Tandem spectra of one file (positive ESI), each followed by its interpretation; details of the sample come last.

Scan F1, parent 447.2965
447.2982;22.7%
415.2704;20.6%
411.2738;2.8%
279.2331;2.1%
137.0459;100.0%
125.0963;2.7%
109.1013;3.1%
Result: Mass differences fit CH4O to 415.2704. Formula candidates: C24H39N4O4+ (score 0.68, explains 91%); C24H47O3S2+ (score 0.10, explains 95%). If right, neutral C24H38N4O4, [M+H]+. Assuming C24H39N4O4+: assigned ions: 415.2704 C23H35N4O3+, 137.0459 C5H5N4O+. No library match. Eluted at 9.4 min.

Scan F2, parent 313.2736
313.2738;100.0% = C19H37O3+ (precursor)
295.2270;41.3%
277.2165;40.7%
147.1170;6.3% = C11H15+ loss of C8H22O3
135.1169;5.9% = C10H15+ loss of C9H22O3
123.1168;7.3% = C9H15+ loss of C10H22O3
123.0806;6.5% = C8H11O+ loss of C11H26O2
121.1013;8.9%
109.1012;17.4% = C8H13+
107.0857;12.3% = C8H11+
100.1122;6.4%
99.0805;9.6% = C6H11O+
97.1012;7.7% = C7H13+
95.0857;37.4% = C7H11+
93.0699;8.6% = C7H9+
85.1014;16.4% = C6H13+
83.0857;12.8% = C6H11+
81.0701;31.9% = C6H9+
Result: The ion is C19H37O3+. Estimated probability 0.95. Eluted at 9.4 min.

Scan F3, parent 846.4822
846.4813;100.0% = C40H73NNaO16+ (precursor)
659.3591;22.1%
590.2431;4.9% = C24H41NNaO14+
405.1374;5.9% = C15H26NaO11+
334.0193;4.5% = C14H8NO9+
210.1105;13.9% = C9H17NNaO3+
97.0282;4.7% = C5H5O2+
85.0285;3.8% = C4H5O2+
Result: Likely formula C40H73NO16 ([M+Na]+, ion C40H73NNaO16+). This ion alone may not settle the call. Estimated probability 0.79. Eluted at 9.6 min.

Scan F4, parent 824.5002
563.4661;4.1% = C35H63O5+
482.3842;100.0% = C28H52NO5+
313.2741;58.3% = C19H37O3+
244.1545;19.8% = C12H22NO4+
227.1289;3.8%
189.1123;4.8% = C9H17O4+
188.1289;3.4%
170.1176;76.1% = C9H16NO2+
153.0913;8.5% = C9H13O2+
152.1070;9.9% = C9H14NO+
142.1224;4.6% = C8H16NO+
135.0806;12.8% = C9H11O+
125.0962;9.0% = C8H13O+
124.1120;6.0% = C8H14N+
109.1013;3.3%
107.0854;12.5% = C8H11+
97.1013;4.8% = C7H13+
95.0855;4.5% = C7H11+
Result: Likely formula C40H73NO16 ([M+H]+, ion C40H74NO16+). Estimated probability 0.84. Eluted at 9.6 min.

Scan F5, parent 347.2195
347.2196;100.0% = C19H32NaO4+ (precursor)
329.2108;19.7%
316.2164;4.8%
301.2168;5.6%
259.2052;4.3% = C18H27O+ loss of CH5NaO3
252.2026;5.8%
229.1223;11.5%
199.1481;5.8%
149.1323;6.7% = C11H17+ loss of C8H15NaO4
147.0818;4.4%
133.1008;6.7% = C10H13+
121.1014;5.0%
109.1014;4.4% = C8H13+
107.0859;5.5% = C8H11+
105.0702;4.7% = C8H9+
95.0854;13.1% = C7H11+
93.0699;6.1% = C7H9+
81.0701;6.8% = C6H9+
Result: Likely formula C19H32O4 ([M+Na]+, ion C19H32NaO4+). This ion alone may not settle the call. Estimated probability 0.72. Eluted at 9.7 min.

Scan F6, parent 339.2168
321.2424;57.4%
307.2273;20.7%
289.2160;100.0%
261.2212;19.7% = C18H29O+ loss of CH2O4
261.1873;9.7%
251.2009;10.0% = C16H27O2+ loss of C3H4O3
219.1750;10.4% = C15H23O+ loss of C4H8O4
201.1637;10.6% = C15H21+ loss of C4H10O5
165.1276;18.0% = C11H17O+ loss of C8H14O4
163.1119;9.4% = C11H15O+ loss of C8H16O4
121.1013;9.7%
119.0856;9.2% = C9H11+
109.1013;21.6% = C8H13+
109.0651;10.3% = C7H9O+
107.0856;13.3% = C8H11+
95.0856;37.6% = C7H11+
93.0700;11.2% = C7H9+
81.0702;19.2% = C6H9+
Result: Likely formula C19H30O5 ([M+H]+, ion C19H31O5+). Estimated probability 0.71. Eluted at 9.7 min.

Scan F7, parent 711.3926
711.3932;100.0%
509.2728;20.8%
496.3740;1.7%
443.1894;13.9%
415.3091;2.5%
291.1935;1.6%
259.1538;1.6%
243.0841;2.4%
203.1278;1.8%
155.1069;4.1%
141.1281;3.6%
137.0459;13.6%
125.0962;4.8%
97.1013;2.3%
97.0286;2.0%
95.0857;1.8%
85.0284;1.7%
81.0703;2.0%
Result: Small ions: 155.1069 C9H15O2+, 137.0459 C5H5N4O+, 125.0962 C8H13O+, 97.1013 C7H13+, 97.0286 C5H5O2+, 95.0857 C7H11+, 85.0284 C4H5O2+, 81.0703 C6H9+. Formula candidates: C33H55N6O11+ (score 0.17, explains 95%). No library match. Eluted at 9.7 min.

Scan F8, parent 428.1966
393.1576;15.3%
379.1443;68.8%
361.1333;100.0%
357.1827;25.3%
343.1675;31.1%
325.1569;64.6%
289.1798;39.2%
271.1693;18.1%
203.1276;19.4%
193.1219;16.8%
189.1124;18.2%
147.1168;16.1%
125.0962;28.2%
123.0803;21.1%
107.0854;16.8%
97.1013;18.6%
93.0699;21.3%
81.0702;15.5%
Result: Small ions: 147.1168 C11H15+, 125.0962 C8H13O+, 123.0803 C8H11O+, 107.0854 C8H11+, 97.1013 C7H13+, 93.0699 C7H9+, 81.0702 C6H9+. No confident formula. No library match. Eluted at 9.8 min.

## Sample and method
Mass spectrometer: Q Exactive
Preparation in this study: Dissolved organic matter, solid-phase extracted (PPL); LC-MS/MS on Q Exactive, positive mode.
Method: Q Exactive, positive mode, MS2
Material: dissolved organic matter
Project: DOM Interlab-LCMS Lab1
